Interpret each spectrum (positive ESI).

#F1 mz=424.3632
m/z 89.0598=1.000  239.1492=0.857(C10H23O6+ (loss of C12H27N))  133.0861=0.774  177.1124=0.122  151.0966=0.073(C6H15O4+)  107.0704=0.041(C4H11O3+)  195.1234=0.022
Assignment: Likely Laureth-5, CCCCCCCCCCCCOCCOCCOCCOCCOCCO or a close isomer (C22H46O6, [M+NH4]+). (p = 0.78). Observed at 343 s.
Ranked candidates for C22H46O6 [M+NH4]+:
- Laureth-5, CCCCCCCCCCCCOCCOCCOCCOCCOCCO 0.49
- CCCCCCCCCCC(C)OCCOCCOCCOCCOCCO 0.17
- CCCCCCCCCC(CC)OCCOCCOCCOCCOCCO 0.09
- CCCCCCCC(CCCC)OCCOCCOCCOCCOCCO 0.04
- something else 0.21

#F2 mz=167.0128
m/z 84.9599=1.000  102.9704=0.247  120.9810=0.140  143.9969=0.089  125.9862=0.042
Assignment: Reads as inorganic or metal-containing ion. (p = 0.80). Observed at 344 s.

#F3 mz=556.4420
m/z 89.0598=1.000(C4H9O2+)  133.0861=0.541(C6H13O3+)  177.1121=0.196(C8H17O4+)  85.1013=0.167(C6H13+)  257.2484=0.098(C16H33O2+)  406.1288=0.097  539.4197=0.092  87.0442=0.055(C4H7O2+)  301.2737=0.052(C18H37O3+)  371.2280=0.052(C16H35O9+ (loss of C12H27N))
Assignment: [M+NH4]+ of C28H58O9; a weak lead is Octaethylene glycol monododecyl ether, CCCCCCCCCCCCOCCOCCOCCOCCOCCOCCOCCOCCO or something close to it. Likely class: Organooxygen compounds. (p = 0.58). Observed at 346 s.
Ranked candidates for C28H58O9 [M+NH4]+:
- Octaethylene glycol monododecyl ether, CCCCCCCCCCCCOCCOCCOCCOCCOCCOCCOCCOCCO 0.58
- something else 0.42

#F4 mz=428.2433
m/z 133.0648=1.000(C9H9O+)  271.1537=0.761(C14H23O5+ (loss of C11H11N))  249.1120=0.655(C14H17O4+ (loss of C11H17NO))  121.0648=0.354(C8H9O+)  89.0599=0.313  165.0915=0.252(C10H13O2+)  151.0754=0.243(C9H11O2+)  85.1014=0.233(C6H13+)  133.0859=0.106  368.0949=0.094
Assignment: Best ion formula, uncertain: C25H34NO5+. (p = 0.51). Observed at 347 s.

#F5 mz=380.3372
m/z 89.0598=1.000  363.3108=0.413(C20H43O5+ (loss of NH3))  133.0860=0.394  195.1228=0.348(C8H19O5+ (loss of C12H27N))  85.1013=0.160(C6H13+)  177.1122=0.099  151.0967=0.066(C6H15O4+)  107.0704=0.065(C4H11O3+)  257.2479=0.034  97.1014=0.031
Assignment: Likely 3,6,9,12-Tetraoxatetracosan-1-ol, CCCCCCCCCCCCOCCOCCOCCOCCO or a close isomer (C20H42O5, [M+NH4]+). (p = 0.83). Observed at 348 s.
Ranked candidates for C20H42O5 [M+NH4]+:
- 3,6,9,12-Tetraoxatetracosan-1-ol, CCCCCCCCCCCCOCCOCCOCCOCCO 0.83
- 2-[2-[2-[2-(3-methylundecoxy)ethoxy]ethoxy]ethoxy]ethanol, CCCCCCCCC(C)CCOCCOCCOCCOCCO 0.06
- something else 0.11

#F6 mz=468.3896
m/z 89.0598=1.000  133.0861=0.536  451.3628=0.205(C24H51O7+ (loss of NH3))  177.1120=0.183  283.1755=0.174(C12H27O7+ (loss of C12H27N))  85.1013=0.166(C6H13+)  257.2474=0.061(C16H33O2+)  239.1494=0.037  107.0702=0.036  219.1744=0.021
Assignment: Ion C24H54NO7+, likely [M+NH4]+ of C24H50O7; structure open. (p = 0.82). Observed at 348 s.
Ranked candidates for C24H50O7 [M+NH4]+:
- Hexaethylene glycol monododecyl ether, CCCCCCCCCCCCOCCOCCOCCOCCOCCOCCO 0.38
- CCCCCCCCCCC(C)OCCOCCOCCOCCOCCOCCO (in silico) 0.05
- something else 0.57

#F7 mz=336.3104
m/z 89.0598=1.000  151.0966=0.641(C6H15O4+ (loss of C12H27N))  133.0860=0.290  319.2838=0.229(C18H39O4+ (loss of NH3))  85.1013=0.177(C6H13+)  107.0703=0.065(C4H11O3+)  79.0546=0.038  97.1012=0.035  95.0856=0.035  83.0857=0.033
Assignment: Likely Triethylene Glycol Monododecyl Ether, CCCCCCCCCCCCOCCOCCOCCO or a close isomer (C18H38O4, [M+NH4]+). (p = 0.72). Observed at 349 s.
Ranked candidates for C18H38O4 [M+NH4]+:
- Triethylene Glycol Monododecyl Ether, CCCCCCCCCCCCOCCOCCOCCO 0.72
- 2-[2-[2-(10-methylundecoxy)ethoxy]ethoxy]ethanol, CC(C)CCCCCCCCCOCCOCCOCCO 0.06
- 2-[2-[2-(3-methylundecoxy)ethoxy]ethoxy]ethanol, CCCCCCCCC(C)CCOCCOCCOCCO 0.05
- 2-[2-[2-(9-methylundecoxy)ethoxy]ethoxy]ethanol, CCC(C)CCCCCCCCOCCOCCOCCO 0.04
- 2-[2-[2-(5-methylundecoxy)ethoxy]ethoxy]ethanol, CCCCCCC(C)CCCCOCCOCCOCCO 0.03
- something else 0.10

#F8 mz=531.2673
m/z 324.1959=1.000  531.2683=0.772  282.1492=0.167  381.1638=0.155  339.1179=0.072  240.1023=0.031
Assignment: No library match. Ranked ion formulas (unconfirmed): C26H40N2NaO8+ (score 0.35, explains 100%); C32H39N2O3S+ (score 0.17, explains 100%). Observed at 349 s.

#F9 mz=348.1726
m/z 198.0681=1.000(C10H13ClNO+ (loss of C10H14O))  348.1700=0.128(precursor)  153.0468=0.102(C9H10Cl+ (loss of C11H17NO2))  162.0915=0.096(C10H12NO+ (loss of C10H15ClO))  163.0994=0.091  181.0419=0.056(C10H10ClO+ (loss of C10H17NO))  134.0963=0.031  170.0371=0.024  178.0992=0.023
Assignment: Ion C20H27ClNO2+, likely [M+H]+ of C20H26ClNO2; structure open. (p = 0.76). Observed at 350 s.

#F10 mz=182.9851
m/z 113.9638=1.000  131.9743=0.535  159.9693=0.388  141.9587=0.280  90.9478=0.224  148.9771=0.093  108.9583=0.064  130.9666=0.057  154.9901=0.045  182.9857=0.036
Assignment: Reads as inorganic or metal-containing ion. (p = 0.80). Observed at 350 s.

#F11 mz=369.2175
m/z 177.0660=1.000(C9H9N2O2+ (loss of C13H20O))  219.1132=0.544(C12H15N2O2+ (loss of C10H14O))  369.2175=0.413(precursor)  105.0700=0.208(C8H9+)  135.0441=0.080(C8H7O2+)  109.0649=0.031
Assignment: Ion C22H29N2O3+, likely [M+H]+ of C22H28N2O3; structure open. (p = 0.87). Observed at 351 s.

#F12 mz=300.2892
m/z 300.2894=1.000(precursor)  283.2630=0.770(C18H35O2+ (loss of NH3))  282.2790=0.242(C18H36NO+ (loss of H2O))  95.0856=0.185(C7H11+)  85.1013=0.151(C6H13+)  81.0701=0.104(C6H9+)  109.1012=0.102(C8H13+ (loss of C10H25NO2))  83.0857=0.096(C6H11+)  97.1012=0.056(C7H13+)  123.1168=0.040(C9H15+ (loss of C9H23NO2))
Assignment: Likely Palmitoylethanolamide, CCCCCCCCCCCCCCCC(=O)NCCO or a close isomer (C18H37NO2, [M+H]+). (p = 0.76). Observed at 354 s.
Ranked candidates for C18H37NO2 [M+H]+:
- Palmitoylethanolamide, CCCCCCCCCCCCCCCC(=O)NCCO 0.76
- 2-aminoethyl hexadecanoate, CCCCCCCCCCCCCCCC(=O)OCCN 0.04
- something else 0.20

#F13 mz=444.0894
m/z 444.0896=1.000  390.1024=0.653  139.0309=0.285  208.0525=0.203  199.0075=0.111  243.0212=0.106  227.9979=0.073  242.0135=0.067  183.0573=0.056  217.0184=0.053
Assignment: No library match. No formula scored well. Observed at 355 s.

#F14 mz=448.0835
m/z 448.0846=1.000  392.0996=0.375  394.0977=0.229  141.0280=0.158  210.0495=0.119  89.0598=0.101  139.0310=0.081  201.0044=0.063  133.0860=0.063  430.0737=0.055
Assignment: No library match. No formula scored well. Precursor loses H2O to 430.0737. Small ions: 133.0860 C6H13O3+, 89.0598 C4H9O2+. Possible markers: 133.0860 (polyethylene glycol unit), 89.0598 (polyethylene glycol unit). Observed at 355 s.

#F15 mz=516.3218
m/z 309.1848=1.000(C21H25O2+)  225.0913=0.411(C15H13O2+)  323.2118=0.333(C21H27N2O+ (loss of C11H15NO2))  193.1337=0.306(C11H17N2O+)  473.2016=0.293  474.2746=0.257(C29H36N3O3+ (loss of C3H6))  366.1532=0.226  208.0790=0.223  501.2340=0.216  281.1641=0.154(C18H21N2O+)
Assignment: Best ion formula, uncertain: C32H42N3O3+. (p = 0.81). Observed at 355 s.

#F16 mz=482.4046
m/z 89.0598=1.000  133.0860=0.664  283.1750=0.625(C12H27O7+ (loss of C13H29N))  177.1123=0.205  195.1227=0.054(C8H19O5+)  239.1490=0.040(C10H23O6+)  107.0704=0.026
Assignment: Ion C25H56NO7+, likely [M+NH4]+ of C25H52O7; structure open. (p = 0.89). Observed at 361 s.
Ranked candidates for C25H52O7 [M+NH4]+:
- CCCCCCCCCCCCCOCCOCCOCCOCCOCCOCCO 0.27
- CCCCCCCCCCCC(C)OCCOCCOCCOCCOCCOCCO (in silico) 0.08
- something else 0.65

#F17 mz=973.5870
m/z 375.1724=1.000(C21H28O4P+)  319.1094=0.446(C17H20O4P+)  431.2348=0.393(C25H36O4P+)  263.0468=0.236(C13H12O4P+)  487.2970=0.166
Assignment: Best ion formula, uncertain: C58H87O8P2+. (p = 0.83). Observed at 361 s.
Ranked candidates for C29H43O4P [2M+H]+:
- CC(C)(C)c1cc2c(c(C(C)(C)C)c1)OP(=O)(O)Oc1c(cc(C(C)(C)C)cc1C(C)(C)C)C2 0.30
- something else 0.70

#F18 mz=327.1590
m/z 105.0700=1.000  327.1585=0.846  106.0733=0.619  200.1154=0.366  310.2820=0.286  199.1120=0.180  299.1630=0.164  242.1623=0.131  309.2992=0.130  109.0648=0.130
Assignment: Best ion formula, uncertain: C20H23O4+. This spectrum alone may not be enough to confirm it. Observed at 363 s.

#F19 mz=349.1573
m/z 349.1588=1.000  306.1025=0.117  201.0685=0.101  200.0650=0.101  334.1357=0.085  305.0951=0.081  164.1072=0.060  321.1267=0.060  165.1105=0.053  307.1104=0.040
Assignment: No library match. Ranked ion formulas (unconfirmed): C18H25N2O3S+ (score 0.40, explains 75%). Precursor loses C2H4 to 321.1267, C3H6 to 307.1104. Small ions: 164.1072 C10H14NO+. Observed at 363 s.

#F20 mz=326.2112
m/z 326.2116=1.000(precursor)  105.0700=0.623(C8H9+)  199.1117=0.198(C14H15O+ (loss of C7H13NO))  309.2784=0.171  308.2952=0.087  95.0856=0.080(C7H11+)  81.0700=0.067(C6H9+)  83.0858=0.063(C6H11+)  121.1012=0.062(C9H13+)  97.1013=0.061(C7H13+)
Assignment: Best ion formula, uncertain: C21H28NO2+. (p = 0.81). Observed at 364 s.

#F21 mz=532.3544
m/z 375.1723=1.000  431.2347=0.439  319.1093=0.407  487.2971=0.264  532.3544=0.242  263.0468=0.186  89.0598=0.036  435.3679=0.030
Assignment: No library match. Ranked ion formulas (unconfirmed): C31H51NO4P+ (score 0.75, explains 95%). If right, neutral C31H50NO4P, [M+H]+. Under C31H51NO4P+: fragments: 487.2971 C29H44O4P+, 431.2347 C25H36O4P+, 375.1723 C21H28O4P+, 319.1093 C17H20O4P+, 263.0468 C13H12O4P+. Precursor loses C2H7N to 487.2971. Observed at 366 s.

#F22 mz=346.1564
m/z 346.1575=1.000(precursor)  198.0681=0.189(C10H13ClNO+ (loss of C10H12O))  303.1020=0.120(C17H18ClNO2+•)  304.1107=0.083(C17H19ClNO2+ (loss of C3H6))  302.0937=0.082(C17H17ClNO2+ (loss of C3H8))  164.1072=0.082(C10H14NO+ (loss of C10H11ClO))  137.0963=0.075(C9H13O+)  170.0368=0.069(C8H9ClNO+ (loss of C12H16O))  318.1268=0.063(C18H21ClNO2+ (loss of C2H4))  331.1346=0.048(C19H22ClNO2+•)
Assignment: Ion C20H25ClNO2+, likely [M+H]+ of C20H24ClNO2; structure open. (p = 0.79). Observed at 366 s.
Ranked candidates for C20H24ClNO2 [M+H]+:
- CC1=CC(=O)C(C(C)C)=CC1=Nc1cc(C(C)C)c(O)c(Cl)c1C (in silico) 0.11
- something else 0.89

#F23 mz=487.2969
m/z 375.1721=1.000(C21H28O4P+ (loss of C8H16))  319.1092=0.532(C17H20O4P+ (loss of C12H24))  263.0466=0.407(C13H12O4P+)  431.2345=0.184(C25H36O4P+ (loss of C4H8))
Assignment: Tentatively CC(C)(C)c1cc2c(c(C(C)(C)C)c1)OP(=O)(O)Oc1c(cc(C(C)(C)C)cc1C(C)(C)C)C2 (C29H43O4P, [M+H]+). (p = 0.54). Observed at 366 s.
Ranked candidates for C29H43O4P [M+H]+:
- CC(C)(C)c1cc2c(c(C(C)(C)C)c1)OP(=O)(O)Oc1c(cc(C(C)(C)C)cc1C(C)(C)C)C2 0.54
- CC(C)(C)c1ccc2c(C(C)(C)C)c1Cc1c(C(C)(C)C)ccc(c1C(C)(C)C)OP(=O)(O)O2 0.04
- COP1(=O)Oc2c(cc(C(C)(C)C)cc2C(C)(C)C)-c2cc(C(C)(C)C)cc(C(C)(C)C)c2O1 0.04
- CC(C)(C)c1cc2c(c(C(C)(C)C)c1)Cc1c(cc(C(C)(C)C)cc1C(C)(C)C)OP(=O)(O)O2 0.04
- something else 0.34

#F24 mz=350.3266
m/z 89.0598=1.000  151.0966=0.729(C6H15O4+ (loss of C13H29N))  133.0860=0.295  333.3000=0.210(C19H41O4+ (loss of NH3))  85.1013=0.147(C6H13+)  107.0702=0.076(C4H11O3+)  97.1013=0.021
Assignment: [M+NH4]+ of C19H40O4; a weak lead is 2-[2-(2-tridecoxyethoxy)ethoxy]ethanol, CCCCCCCCCCCCCOCCOCCOCCO or something close to it. Likely class: Organooxygen compounds. (p = 0.58). Observed at 369 s.
Ranked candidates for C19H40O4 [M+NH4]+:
- 2-[2-(2-tridecoxyethoxy)ethoxy]ethanol, CCCCCCCCCCCCCOCCOCCOCCO 0.58
- something else 0.42

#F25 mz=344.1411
m/z 344.1414=1.000(precursor)  196.0525=0.780(C10H11ClNO+ (loss of C10H12O))  301.0864=0.175(C17H16ClNO2+•)  329.1171=0.163(C19H20ClNO2+•)  300.0780=0.117(C17H15ClNO2+ (loss of C3H8))  316.1104=0.112(C18H19ClNO2+ (loss of C2H4))  328.1095=0.080(C19H19ClNO2+ (loss of CH4))  308.1649=0.076(C20H22NO2+ (loss of HCl))  309.1723=0.052  162.0913=0.045(C10H12NO+ (loss of C10H11ClO))
Assignment: Best ion formula, uncertain: C20H23ClNO2+. This ion alone may not settle the call. (p = 0.65). Observed at 371 s.

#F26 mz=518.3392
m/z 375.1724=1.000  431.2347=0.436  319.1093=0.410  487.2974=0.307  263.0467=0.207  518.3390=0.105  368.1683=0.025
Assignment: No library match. Ranked ion formulas (unconfirmed): C30H49NO4P+ (score 0.31, explains 95%). Precursor loses CH5N to 487.2974. Observed at 373 s.

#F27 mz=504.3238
m/z 375.1722=1.000(C21H28O4P+ (loss of C8H19N))  431.2347=0.462(C25H36O4P+ (loss of C4H11N))  319.1093=0.417(C17H20O4P+ (loss of C12H27N))  487.2974=0.274(C29H44O4P+ (loss of NH3))  263.0467=0.204(C13H12O4P+)
Assignment: Tentatively CC(C)(C)c1cc2c(c(C(C)(C)C)c1)OP(=O)(O)Oc1c(cc(C(C)(C)C)cc1C(C)(C)C)C2 (C29H43O4P, [M+NH4]+). (p = 0.63). Observed at 376 s.
Ranked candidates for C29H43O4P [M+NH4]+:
- CC(C)(C)c1cc2c(c(C(C)(C)C)c1)OP(=O)(O)Oc1c(cc(C(C)(C)C)cc1C(C)(C)C)C2 0.63
- something else 0.37

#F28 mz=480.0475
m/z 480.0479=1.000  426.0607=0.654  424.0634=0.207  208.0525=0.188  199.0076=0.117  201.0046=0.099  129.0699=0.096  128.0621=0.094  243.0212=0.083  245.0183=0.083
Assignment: Reads as metal adduct ion. (p = 0.51). Observed at 378 s.

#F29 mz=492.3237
m/z 363.1721=1.000(C20H28O4P+ (loss of C8H19N))  307.1090=0.577(C16H20O4P+ (loss of C12H27N))  251.0468=0.457(C12H12O4P+)  419.2346=0.396(C24H36O4P+ (loss of C4H11N))  475.2974=0.141(C28H44O4P+ (loss of NH3))  281.2473=0.035
Assignment: Tentatively bis(2,4-ditert-butylphenyl) hydrogen phosphate, CC(C)(C)c1ccc(OP(=O)(O)Oc2ccc(C(C)(C)C)cc2C(C)(C)C)c(C(C)(C)C)c1 (C28H43O4P, [M+NH4]+). (p = 0.64). Observed at 379 s.
Ranked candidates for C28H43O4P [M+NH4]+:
- bis(2,4-ditert-butylphenyl) hydrogen phosphate, CC(C)(C)c1ccc(OP(=O)(O)Oc2ccc(C(C)(C)C)cc2C(C)(C)C)c(C(C)(C)C)c1 0.64
- bis(2,6-ditert-butylphenyl) hydrogen phosphate, CC(C)(C)c1cccc(C(C)(C)C)c1OP(=O)(O)Oc1c(C(C)(C)C)cccc1C(C)(C)C 0.04
- bis(3,5-ditert-butylphenyl) hydrogen phosphate, CC(C)(C)c1cc(OP(=O)(O)Oc2cc(C(C)(C)C)cc(C(C)(C)C)c2)cc(C(C)(C)C)c1 0.03
- something else 0.29

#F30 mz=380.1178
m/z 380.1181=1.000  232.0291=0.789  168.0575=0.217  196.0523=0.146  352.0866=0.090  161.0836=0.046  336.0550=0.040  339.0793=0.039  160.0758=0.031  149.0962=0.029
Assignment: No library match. Ranked ion formulas (unconfirmed): C14H22NO11+ (score 0.65, explains 95%); C20H24Cl2NO2+ (score 0.26, explains 100%). Under C14H22NO11+: main product ions: 352.0866 C12H18NO11+, 336.0550 C11H14NO11+, 232.0291 C4H10NO10+. Precursor loses C2H4 to 352.0866. Observed at 380 s.

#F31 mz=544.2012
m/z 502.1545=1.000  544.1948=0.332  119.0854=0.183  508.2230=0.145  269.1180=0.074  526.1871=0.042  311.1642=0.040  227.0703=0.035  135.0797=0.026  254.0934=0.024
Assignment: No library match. Ranked ion formulas (unconfirmed): C24H34NO13+ (score 0.81, explains 75%). Under C24H34NO13+: assigned ions: 502.1545 C21H28NO13+, 269.1180 C17H17O3+, 119.0854 C9H11+. Precursor loses C3H6 to 502.1545. Observed at 380 s.

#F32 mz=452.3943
m/z 89.0598=1.000  239.1491=0.837(C10H23O6+)  133.0860=0.752  177.1122=0.130  151.0969=0.073(C6H15O4+)  195.1226=0.064(C8H19O5+)  356.1411=0.038  105.0700=0.035  227.9974=0.030  107.0706=0.027
Assignment: Likely CCCCCCCCCCCCCCOCCOCCOCCOCCOCCO or a close isomer (C24H50O6, [M+NH4]+). Likely class: Organooxygen compounds. (p = 0.75). Observed at 382 s.
Ranked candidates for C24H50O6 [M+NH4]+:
- CCCCCCCCCCCCCCOCCOCCOCCOCCOCCO 0.75
- something else 0.25

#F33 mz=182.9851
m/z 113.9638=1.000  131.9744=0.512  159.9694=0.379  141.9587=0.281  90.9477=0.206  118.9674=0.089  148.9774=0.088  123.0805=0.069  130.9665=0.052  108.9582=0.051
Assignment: Reads as inorganic or metal-containing ion. (p = 0.80). Observed at 382 s.

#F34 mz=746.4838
m/z 487.1967=1.000  321.1333=0.989(C17H21O6+)  163.1118=0.921(C11H15O+)  599.3221=0.883  543.2589=0.875  267.1226=0.774(C14H19O5+)  173.0809=0.752(C8H13O4+)  377.1962=0.715(C21H29O6+)  395.2068=0.694(C21H31O7+)  339.1442=0.548(C17H23O7+)
Assignment: Ion C42H68NO10+, likely [M+NH4]+ of C42H64O10; structure open. (p = 0.88). Observed at 383 s.
Ranked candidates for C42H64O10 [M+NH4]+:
- CC(C)(C)c1cc(CCC(=O)OCC(CO)(COC(=O)CCO)COC(=O)CCc2cc(C(C)(C)C)c(O)c(C(C)(C)C)c2)cc(C(C)(C)C)c1O (in silico) 0.06
- CC(C)(C)c1cc(CCC(=O)OCC(CO)(COCCC(=O)O)COC(=O)CCc2cc(C(C)(C)C)c(O)c(C(C)(C)C)c2)cc(C(C)(C)C)c1O (in silico) 0.06
- something else 0.88

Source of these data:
Species: Homo sapiens
Acquired on: Q Exactive
Study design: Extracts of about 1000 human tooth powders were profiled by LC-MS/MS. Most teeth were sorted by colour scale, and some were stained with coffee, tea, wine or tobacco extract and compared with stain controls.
Extract: methanol-water (1:1)
Material: tooth powder
Method: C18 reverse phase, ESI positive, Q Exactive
Clinical group: no disease reported
Study: phase2 1000 teeth
